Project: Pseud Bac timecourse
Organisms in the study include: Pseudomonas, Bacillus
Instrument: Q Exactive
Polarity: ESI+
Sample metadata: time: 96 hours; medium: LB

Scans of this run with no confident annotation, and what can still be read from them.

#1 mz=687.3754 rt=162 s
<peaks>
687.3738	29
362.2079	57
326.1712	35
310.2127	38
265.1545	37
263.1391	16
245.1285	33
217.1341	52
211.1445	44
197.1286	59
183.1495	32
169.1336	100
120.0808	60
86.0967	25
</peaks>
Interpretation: Small ions: 169.1336 C9H17N2O+, 120.0808 C8H10N+, 86.0967 C5H12N+.

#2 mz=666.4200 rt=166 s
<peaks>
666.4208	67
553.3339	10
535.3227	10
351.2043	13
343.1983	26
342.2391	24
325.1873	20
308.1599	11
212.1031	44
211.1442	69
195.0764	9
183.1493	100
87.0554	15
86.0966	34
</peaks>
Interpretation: Likely formula C32H55N7O8 ([M+H]+, ion C32H56N7O8+). (p = 0.81).
Peaks:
  m/z 86.0966 C5H12N+
  m/z 87.0554 C3H7N2O+
  m/z 183.1493 C10H19N2O+
  m/z 195.0764 C9H11N2O3+
  m/z 211.1442 C11H19N2O2+
  m/z 212.1031 C9H14N3O3+
  m/z 308.1599 C15H22N3O4+
  m/z 343.1983 C15H27N4O5+
  m/z 535.3227 C26H43N6O6+
  m/z 553.3339 C26H45N6O7+
  m/z 666.4208 C32H56N7O8+ precursor

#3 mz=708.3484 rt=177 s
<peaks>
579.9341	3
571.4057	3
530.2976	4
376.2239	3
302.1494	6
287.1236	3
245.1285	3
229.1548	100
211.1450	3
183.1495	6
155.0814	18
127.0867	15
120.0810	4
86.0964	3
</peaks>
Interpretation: Small ions: 155.0814 C7H11N2O2+, 127.0867 C6H11N2O+.

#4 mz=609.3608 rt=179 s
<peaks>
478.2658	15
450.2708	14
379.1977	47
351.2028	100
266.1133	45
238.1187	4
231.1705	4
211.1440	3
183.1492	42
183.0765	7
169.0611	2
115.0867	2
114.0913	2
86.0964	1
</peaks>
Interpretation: Likely formula C29H48N6O8 ([M+H]+, ion C29H49N6O8+). (p = 0.86).
Peaks:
  m/z 183.0765 C8H11N2O3+
  m/z 183.1492 C10H19N2O+
  m/z 238.1187 C11H16N3O3+
  m/z 266.1133 C12H16N3O4+
  m/z 379.1977 C18H27N4O5+
  m/z 450.2708 C22H36N5O5+
  m/z 478.2658 C23H36N5O6+

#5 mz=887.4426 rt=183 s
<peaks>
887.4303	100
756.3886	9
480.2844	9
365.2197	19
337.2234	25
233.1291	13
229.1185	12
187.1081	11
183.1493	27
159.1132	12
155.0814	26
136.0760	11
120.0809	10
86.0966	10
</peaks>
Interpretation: Small ions: 159.1132 C7H15N2O2+, 155.0814 C7H11N2O2+, 136.0760 C8H10NO+, 120.0809 C8H10N+, 86.0966 C5H12N+.

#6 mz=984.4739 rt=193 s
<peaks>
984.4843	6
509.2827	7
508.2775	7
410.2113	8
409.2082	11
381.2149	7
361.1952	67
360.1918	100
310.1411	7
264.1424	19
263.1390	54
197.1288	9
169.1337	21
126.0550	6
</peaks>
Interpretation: Small ions: 169.1337 C9H17N2O+, 126.0550 C6H8NO2+.

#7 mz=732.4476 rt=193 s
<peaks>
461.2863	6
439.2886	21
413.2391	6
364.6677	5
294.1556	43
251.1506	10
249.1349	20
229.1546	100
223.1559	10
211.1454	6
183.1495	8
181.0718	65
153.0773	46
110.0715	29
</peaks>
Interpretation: Small ions: 153.0773 C6H9N4O+, 110.0715 C5H8N3+.

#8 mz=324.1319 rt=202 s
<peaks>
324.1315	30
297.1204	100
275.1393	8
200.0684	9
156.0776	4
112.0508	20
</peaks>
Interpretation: Likely formula C16H19N3O3 ([M+Na]+, ion C16H19N3NaO3+). (p = 0.82).
Peaks:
  m/z 112.0508 C4H6N3O+
  m/z 200.0684 C10H11NNaO2+
  m/z 275.1393 C15H19N2O3+ loss of CNNa
  m/z 297.1204 C15H18N2NaO3+ loss of HCN
  m/z 324.1315 C16H19N3NaO3+ precursor
